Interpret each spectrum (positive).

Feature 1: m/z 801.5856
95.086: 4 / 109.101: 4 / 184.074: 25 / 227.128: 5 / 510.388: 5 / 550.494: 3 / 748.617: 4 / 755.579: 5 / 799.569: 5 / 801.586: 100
Low-mass fragments fit 109.101 C8H13+, 95.086 C7H11+. No formula scored well. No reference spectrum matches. The spectrum may be mixed. Retention time: 7.2 min. CE 35.

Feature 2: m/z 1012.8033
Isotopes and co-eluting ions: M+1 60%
107.086: 46 C8H11+ / 109.101: 62 C8H13+ / 277.217: 100 C18H29O2+ / 293.212: 46 C18H29O3+ / 467.375: 67 C28H51O5+ / 507.406: 57 C31H55O5+ / 573.488: 48 C37H65O4+ / 589.484: 84 C37H65O5+ / 753.604: 78 / 867.708: 61 C55H95O7+
Best ion formula, uncertain: C58H110NO12+. This scan alone may not settle the call. Retention time: 7.2 min. CE 35.

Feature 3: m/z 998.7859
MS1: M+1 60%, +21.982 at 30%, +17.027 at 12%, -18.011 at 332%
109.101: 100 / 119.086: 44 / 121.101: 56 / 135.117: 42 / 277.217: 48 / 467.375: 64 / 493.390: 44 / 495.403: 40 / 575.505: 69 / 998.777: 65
Reads as siloxane background ion. This scan alone may not settle the call. Retention time: 7.2 min. CE 35.

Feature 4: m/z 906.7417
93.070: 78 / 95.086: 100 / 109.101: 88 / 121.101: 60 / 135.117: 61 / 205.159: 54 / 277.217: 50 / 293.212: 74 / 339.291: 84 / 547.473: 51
Low-mass fragments fit 109.101 C8H13+, 95.086 C7H11+, 93.070 C7H9+. No formula scored well. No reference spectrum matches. Retention time: 7.2 min. CE 35.

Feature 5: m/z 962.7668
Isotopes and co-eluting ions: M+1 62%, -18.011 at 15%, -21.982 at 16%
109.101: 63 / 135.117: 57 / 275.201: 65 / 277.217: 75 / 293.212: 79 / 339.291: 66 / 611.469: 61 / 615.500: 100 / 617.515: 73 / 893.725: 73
Low-mass fragments fit 109.101 C8H13+. No formula scored well. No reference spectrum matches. Retention time: 7.2 min. CE 35.

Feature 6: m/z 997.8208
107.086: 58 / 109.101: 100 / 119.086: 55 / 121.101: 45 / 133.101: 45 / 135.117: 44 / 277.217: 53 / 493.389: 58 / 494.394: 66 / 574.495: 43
Low-mass fragments fit 133.101 C10H13+, 119.086 C9H11+, 109.101 C8H13+, 107.086 C8H11+. No formula scored well. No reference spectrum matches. The spectrum may be mixed. Retention time: 7.2 min. CE 35.

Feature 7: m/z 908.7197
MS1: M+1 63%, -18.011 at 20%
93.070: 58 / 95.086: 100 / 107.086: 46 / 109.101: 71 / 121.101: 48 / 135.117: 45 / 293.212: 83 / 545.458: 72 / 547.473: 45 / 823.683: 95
Low-mass fragments fit 109.101 C8H13+, 107.086 C8H11+, 95.086 C7H11+, 93.070 C7H9+. No formula scored well. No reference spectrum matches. Retention time: 7.2 min. CE 35.

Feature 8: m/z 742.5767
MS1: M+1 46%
86.097: 6 C5H12N+ / 125.000: 6 C2H6O4P+ / 184.074: 100 C5H15NO4P+ / 742.576: 17 C42H81NO7P+ precursor
Probably PC O-34:3, C42H80NO7P, as [M+H]+. Retention time: 7.2 min. CE 35.

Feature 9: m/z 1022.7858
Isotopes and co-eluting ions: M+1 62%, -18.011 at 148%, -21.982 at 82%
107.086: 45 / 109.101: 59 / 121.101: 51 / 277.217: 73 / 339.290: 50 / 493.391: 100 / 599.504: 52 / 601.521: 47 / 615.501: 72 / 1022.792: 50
Low-mass fragments fit 109.101 C8H13+, 107.086 C8H11+. No formula scored well. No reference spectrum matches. Retention time: 7.2 min. CE 35.

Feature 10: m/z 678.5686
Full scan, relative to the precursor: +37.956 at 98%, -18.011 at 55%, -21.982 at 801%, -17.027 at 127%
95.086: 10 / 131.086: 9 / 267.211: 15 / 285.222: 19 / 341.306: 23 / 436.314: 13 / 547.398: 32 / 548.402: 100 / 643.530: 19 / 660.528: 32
The ion is C41H76NO6+. Retention time: 7.2 min. CE 35.

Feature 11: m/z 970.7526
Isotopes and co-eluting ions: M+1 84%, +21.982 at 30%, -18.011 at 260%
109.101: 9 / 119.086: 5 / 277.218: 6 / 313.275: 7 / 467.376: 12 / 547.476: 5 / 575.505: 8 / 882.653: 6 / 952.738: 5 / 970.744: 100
Mass differences fit H2O to 952.738. Low-mass fragments fit 119.086 C9H11+, 109.101 C8H13+. No formula scored well. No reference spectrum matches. Retention time: 7.2 min. CE 35.

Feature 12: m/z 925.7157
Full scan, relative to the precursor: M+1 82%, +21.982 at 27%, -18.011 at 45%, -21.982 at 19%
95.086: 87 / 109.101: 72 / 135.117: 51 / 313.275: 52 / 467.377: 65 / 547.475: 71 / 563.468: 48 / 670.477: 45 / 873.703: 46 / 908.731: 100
Low-mass fragments fit 109.101 C8H13+, 95.086 C7H11+. No formula scored well. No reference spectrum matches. Retention time: 7.2 min. CE 35.

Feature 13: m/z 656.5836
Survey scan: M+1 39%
85.101: 12 C6H13+ / 87.044: 11 C4H7O2+ / 89.060: 100 / 133.086: 73 / 177.112: 28 / 221.139: 8 / 227.201: 14 C14H27O2+ / 459.282: 40 / 495.443: 9 C31H59O4+ / 641.485: 34
Best ion formula, uncertain: C39H78NO6+. Retention time: 7.2 min. CE 35.

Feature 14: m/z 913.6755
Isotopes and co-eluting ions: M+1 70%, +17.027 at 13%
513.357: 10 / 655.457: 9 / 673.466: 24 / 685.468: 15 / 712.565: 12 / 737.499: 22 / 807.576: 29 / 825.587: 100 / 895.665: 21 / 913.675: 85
Mass differences fit H2O to 895.665. No formula scored well. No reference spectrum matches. Retention time: 7.2 min. CE 35.

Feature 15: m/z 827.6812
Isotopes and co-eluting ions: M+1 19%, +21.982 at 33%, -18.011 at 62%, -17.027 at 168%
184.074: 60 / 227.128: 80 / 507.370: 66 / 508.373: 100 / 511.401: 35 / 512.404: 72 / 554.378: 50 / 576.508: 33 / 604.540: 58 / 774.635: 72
No formula scored well. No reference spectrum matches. Retention time: 7.2 min. CE 35.

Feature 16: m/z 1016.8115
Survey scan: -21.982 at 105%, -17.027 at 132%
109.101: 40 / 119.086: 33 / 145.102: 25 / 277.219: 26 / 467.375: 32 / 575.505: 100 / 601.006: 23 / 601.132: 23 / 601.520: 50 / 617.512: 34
Low-mass fragments fit 145.102 C11H13+, 119.086 C9H11+, 109.101 C8H13+. No formula scored well. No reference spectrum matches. Retention time: 7.2 min. CE 35.

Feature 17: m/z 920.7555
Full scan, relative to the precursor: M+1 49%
95.086: 42 C7H11+ / 109.101: 45 C8H13+ / 277.217: 43 C18H29O2+ / 573.489: 96 C37H65O4+ / 575.503: 44 C37H67O4+ / 589.484: 60 C37H65O5+ / 611.468: 58 / 629.479: 53 / 849.700: 93 C55H93O6+ (H9NO3 lost) / 867.708: 100 C55H95O7+ (2 H2O + NH3 lost)
Best ion formula, uncertain: C55H102NO9+. Retention time: 7.2 min. CE 35.

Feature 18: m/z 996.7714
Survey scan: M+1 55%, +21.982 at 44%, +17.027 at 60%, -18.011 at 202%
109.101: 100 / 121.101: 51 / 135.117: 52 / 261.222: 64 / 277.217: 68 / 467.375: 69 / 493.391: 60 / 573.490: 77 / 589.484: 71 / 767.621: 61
Low-mass fragments fit 109.101 C8H13+. No formula scored well. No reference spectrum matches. Retention time: 7.2 min. CE 35.

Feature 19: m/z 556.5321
85.101: 10 C6H13+ / 89.060: 100 / 133.086: 86 / 177.112: 34 / 221.139: 10 / 283.176: 9 / 327.202: 8 / 371.229: 96 / 538.521: 16 C34H68NO3+ (H2O lost) / 539.417: 32
Best ion formula, uncertain: C34H70NO4+. The spectrum may be mixed. Retention time: 7.2 min. CE 35.

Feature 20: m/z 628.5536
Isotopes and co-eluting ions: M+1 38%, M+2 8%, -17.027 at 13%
81.070: 16 C6H9+ / 95.086: 18 C7H11+ / 109.101: 14 C8H13+ / 313.275: 100 C19H37O3+ / 337.275: 24 C21H37O3+ / 355.286: 22 C21H39O4+ / 451.380: 13 / 467.375: 13 / 575.505: 64 C37H67O4+ (2 H2O + NH3 lost) / 593.516: 34 C37H69O5+ (H2O + NH3 lost)
C37H74NO6+; most likely C37H70O6 as [M+NH4]+. No structure assigned. Retention time: 7.2 min. CE 35.

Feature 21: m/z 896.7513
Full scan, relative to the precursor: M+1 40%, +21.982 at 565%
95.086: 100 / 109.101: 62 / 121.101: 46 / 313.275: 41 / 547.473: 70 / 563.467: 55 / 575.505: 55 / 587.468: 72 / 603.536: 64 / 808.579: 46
Low-mass fragments fit 109.101 C8H13+, 95.086 C7H11+. No formula scored well. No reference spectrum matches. Retention time: 7.2 min. CE 35.

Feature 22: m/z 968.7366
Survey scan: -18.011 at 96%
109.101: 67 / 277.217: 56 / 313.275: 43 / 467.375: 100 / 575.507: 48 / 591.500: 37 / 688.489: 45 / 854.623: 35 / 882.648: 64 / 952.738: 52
Low-mass fragments fit 109.101 C8H13+. No formula scored well. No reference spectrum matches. Retention time: 7.2 min. CE 35.

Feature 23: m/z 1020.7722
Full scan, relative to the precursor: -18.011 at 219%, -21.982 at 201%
109.101: 31 C8H13+ / 275.202: 32 C18H27O2+ / 277.216: 38 C18H29O2+ / 293.211: 50 C18H29O3+ / 493.391: 45 C33H51NO2+• / 601.521: 39 C39H69O4+ / 615.500: 43 C39H67O5+ / 617.515: 36 C39H69O5+ / 631.496: 34 C39H67O6+ / 1020.768: 100 C59H106NO12+ precursor
Best ion formula, uncertain: C59H106NO12+. Retention time: 7.2 min. CE 35.

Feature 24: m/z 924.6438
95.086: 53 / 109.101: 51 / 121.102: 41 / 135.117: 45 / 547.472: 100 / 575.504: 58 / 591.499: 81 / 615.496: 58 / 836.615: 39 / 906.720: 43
Low-mass fragments fit 109.101 C8H13+, 95.086 C7H11+. No formula scored well. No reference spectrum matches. Retention time: 7.3 min. CE 35.

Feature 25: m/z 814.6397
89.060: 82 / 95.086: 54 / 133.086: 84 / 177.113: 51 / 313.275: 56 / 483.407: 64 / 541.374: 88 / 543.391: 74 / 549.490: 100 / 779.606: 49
Low-mass fragments fit 133.086 C6H13O3+, 95.086 C7H11+, 89.060 C4H9O2+. Commonly read as 133.086 (polyethylene glycol unit), 89.060 (polyethylene glycol unit), though other structures fit. No formula scored well. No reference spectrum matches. The spectrum may be mixed. Retention time: 7.3 min. CE 35.

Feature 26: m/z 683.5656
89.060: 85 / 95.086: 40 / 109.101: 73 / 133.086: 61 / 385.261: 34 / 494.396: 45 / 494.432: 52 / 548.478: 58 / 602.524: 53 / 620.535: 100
Low-mass fragments fit 133.086 C6H13O3+, 109.101 C8H13+, 95.086 C7H11+, 89.060 C4H9O2+. Commonly read as 133.086 (polyethylene glycol unit), 89.060 (polyethylene glycol unit), though other structures fit. No formula scored well. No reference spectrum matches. The spectrum may be mixed. Retention time: 7.3 min. CE 35.

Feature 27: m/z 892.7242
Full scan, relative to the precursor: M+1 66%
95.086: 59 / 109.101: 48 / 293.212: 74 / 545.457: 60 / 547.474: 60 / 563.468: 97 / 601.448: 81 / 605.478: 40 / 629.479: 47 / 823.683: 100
Low-mass fragments fit 109.101 C8H13+, 95.086 C7H11+. No formula scored well. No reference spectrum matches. Retention time: 7.3 min. CE 35.

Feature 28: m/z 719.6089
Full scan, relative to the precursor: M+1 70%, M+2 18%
86.097: 8 C5H12N+ / 125.001: 6 / 184.075: 100 C12H10NO+ / 719.613: 5 C40H84N2O6P+ precursor
C40H84N2O6P+; most likely C40H83N2O6P as [M+H]+. No structure assigned. Likely class: Sphingolipids. Retention time: 7.3 min. CE 35.

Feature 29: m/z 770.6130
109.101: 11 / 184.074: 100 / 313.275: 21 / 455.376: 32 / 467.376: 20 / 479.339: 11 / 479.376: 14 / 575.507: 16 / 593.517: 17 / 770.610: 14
Low-mass fragments fit 109.101 C8H13+. No formula scored well. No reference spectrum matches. The spectrum may be mixed. Retention time: 7.3 min. CE 35.

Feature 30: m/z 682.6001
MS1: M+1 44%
83.086: 24 C6H11+ / 87.044: 28 C4H7O2+ / 89.060: 84 / 109.101: 35 C8H13+ / 133.086: 41 / 339.292: 35 C24H37N+• / 411.313: 25 / 465.360: 42 / 493.427: 28 C31H57O4+ / 619.531: 100 C39H71O5+ (C2H9NO lost)
Best ion formula, uncertain: C41H80NO6+. Retention time: 7.3 min. CE 35.

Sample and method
Source: Homo sapiens
Mass spectrometer: Obitrap ID-X Tribrid
Study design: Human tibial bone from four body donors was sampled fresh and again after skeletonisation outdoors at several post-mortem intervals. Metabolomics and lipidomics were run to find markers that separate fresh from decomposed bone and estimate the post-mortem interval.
Clinical group: deceased body donor
Material: tibial bone
Time: 2-10 days (fresh, pre-placement)
Method: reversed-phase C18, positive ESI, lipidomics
Decomposition stage: Fresh
Title: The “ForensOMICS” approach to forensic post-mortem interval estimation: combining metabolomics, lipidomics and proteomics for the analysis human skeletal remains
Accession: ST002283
